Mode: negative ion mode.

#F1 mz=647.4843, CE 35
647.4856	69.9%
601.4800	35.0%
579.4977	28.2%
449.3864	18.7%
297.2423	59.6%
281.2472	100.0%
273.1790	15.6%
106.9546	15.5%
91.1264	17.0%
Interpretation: Formula candidates: C34H67N2O9- (82% of fragment height). Under C34H67N2O9-: fragment formulas: 601.4800 C33H65N2O7-, 297.2423 C18H33O3-, 281.2472 C18H33O2-, 273.1790 C13H25N2O4-. Losses from the precursor: CH2O2 to 601.4800. RT = 5.6 min

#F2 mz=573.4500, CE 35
550.6063	10.8%
369.0715	9.8%
279.2316	46.8%
213.9967	9.1%
211.1328	100.0%
209.9322	10.8%
171.1017	18.3% = C9H15O3-
164.9264	8.9%
121.0883	8.6%
108.9255	9.3%
99.9058	7.5%
Interpretation: Tentative composition C34H62NaO5-. Another ion of the same compound would help confirm this. RT = 5.5 min

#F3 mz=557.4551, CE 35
557.4554	22.5% = precursor
540.4438	4.8%
479.1846	5.7%
447.2066	5.4%
279.2316	100.0% = C18H31O2-
277.2159	53.3% = C18H29O2-
189.0322	5.2%
132.0836	5.4%
110.9747	5.3%
Interpretation: Tentative composition C36H61O4-. RT = 5.5 min

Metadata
Organism or sample type: Homo sapiens
MS platform: Obitrap ID-X Tribrid
Study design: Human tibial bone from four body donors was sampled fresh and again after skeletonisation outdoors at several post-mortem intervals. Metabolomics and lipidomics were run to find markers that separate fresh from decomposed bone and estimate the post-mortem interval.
Time: 872 days post-mortem
Clinical group: deceased body donor
Method: HILIC, negative ESI, metabolomics
Decomposition stage: Skeletonised
Material: tibial bone
Data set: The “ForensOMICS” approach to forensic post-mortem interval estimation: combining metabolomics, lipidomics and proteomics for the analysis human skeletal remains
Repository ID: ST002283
